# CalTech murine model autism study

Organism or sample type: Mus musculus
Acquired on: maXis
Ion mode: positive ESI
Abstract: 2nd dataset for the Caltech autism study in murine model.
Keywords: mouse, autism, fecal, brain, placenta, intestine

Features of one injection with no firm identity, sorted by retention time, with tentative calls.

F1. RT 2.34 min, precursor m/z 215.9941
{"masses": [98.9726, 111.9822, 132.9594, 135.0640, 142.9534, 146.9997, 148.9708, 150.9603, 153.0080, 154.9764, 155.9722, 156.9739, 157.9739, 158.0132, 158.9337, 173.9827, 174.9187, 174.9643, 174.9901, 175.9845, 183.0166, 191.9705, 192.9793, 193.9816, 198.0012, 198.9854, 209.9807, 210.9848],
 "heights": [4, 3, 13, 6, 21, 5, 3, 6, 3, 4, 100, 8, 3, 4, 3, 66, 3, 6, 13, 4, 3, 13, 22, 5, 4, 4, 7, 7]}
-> Reads as inorganic or metal-containing ion.

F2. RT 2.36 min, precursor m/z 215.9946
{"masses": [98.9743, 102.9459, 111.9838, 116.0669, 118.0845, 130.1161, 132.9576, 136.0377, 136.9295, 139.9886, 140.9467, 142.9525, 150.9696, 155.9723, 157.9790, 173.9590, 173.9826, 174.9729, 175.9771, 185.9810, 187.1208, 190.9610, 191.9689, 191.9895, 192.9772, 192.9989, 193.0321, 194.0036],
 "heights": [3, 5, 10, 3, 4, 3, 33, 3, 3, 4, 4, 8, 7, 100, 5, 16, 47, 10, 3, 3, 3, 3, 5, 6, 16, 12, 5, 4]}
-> Reads as inorganic or metal-containing ion.

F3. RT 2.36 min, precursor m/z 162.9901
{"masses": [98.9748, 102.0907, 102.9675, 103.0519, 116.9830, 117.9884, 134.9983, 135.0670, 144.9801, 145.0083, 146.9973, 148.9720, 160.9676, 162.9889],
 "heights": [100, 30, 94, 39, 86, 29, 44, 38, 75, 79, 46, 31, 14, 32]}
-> Reads as inorganic or metal-containing ion.

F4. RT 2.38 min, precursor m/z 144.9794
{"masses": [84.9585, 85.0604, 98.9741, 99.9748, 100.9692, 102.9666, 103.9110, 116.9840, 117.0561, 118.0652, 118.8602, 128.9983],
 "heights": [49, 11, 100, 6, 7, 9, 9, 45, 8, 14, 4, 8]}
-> Reads as inorganic or metal-containing ion.

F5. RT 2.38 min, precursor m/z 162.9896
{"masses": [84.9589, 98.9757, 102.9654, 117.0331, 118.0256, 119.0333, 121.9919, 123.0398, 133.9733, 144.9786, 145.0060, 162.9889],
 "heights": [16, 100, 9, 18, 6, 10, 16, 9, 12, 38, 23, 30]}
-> Reads as inorganic or metal-containing ion.

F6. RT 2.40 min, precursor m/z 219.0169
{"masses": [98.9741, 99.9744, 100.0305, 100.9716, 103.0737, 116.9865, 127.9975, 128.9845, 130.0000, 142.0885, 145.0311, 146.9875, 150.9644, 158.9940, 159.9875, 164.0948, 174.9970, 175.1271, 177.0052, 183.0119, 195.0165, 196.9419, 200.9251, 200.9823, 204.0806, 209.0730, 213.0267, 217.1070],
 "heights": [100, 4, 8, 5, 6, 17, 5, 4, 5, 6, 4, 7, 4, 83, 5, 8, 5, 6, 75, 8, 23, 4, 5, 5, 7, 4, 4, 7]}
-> Reads as metal adduct ion.

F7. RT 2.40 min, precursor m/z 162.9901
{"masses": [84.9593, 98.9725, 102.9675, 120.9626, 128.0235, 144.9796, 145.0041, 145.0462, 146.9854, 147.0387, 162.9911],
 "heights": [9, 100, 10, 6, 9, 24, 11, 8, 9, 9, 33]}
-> Reads as inorganic or metal-containing ion.

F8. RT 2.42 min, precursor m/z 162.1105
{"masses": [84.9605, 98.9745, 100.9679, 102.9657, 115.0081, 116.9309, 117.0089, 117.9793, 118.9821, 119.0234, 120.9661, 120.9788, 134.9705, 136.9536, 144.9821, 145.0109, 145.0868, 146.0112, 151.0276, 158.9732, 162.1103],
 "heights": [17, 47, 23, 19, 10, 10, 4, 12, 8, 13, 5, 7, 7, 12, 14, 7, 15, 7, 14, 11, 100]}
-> Reads as inorganic or metal-containing ion. This scan alone may not settle the call.
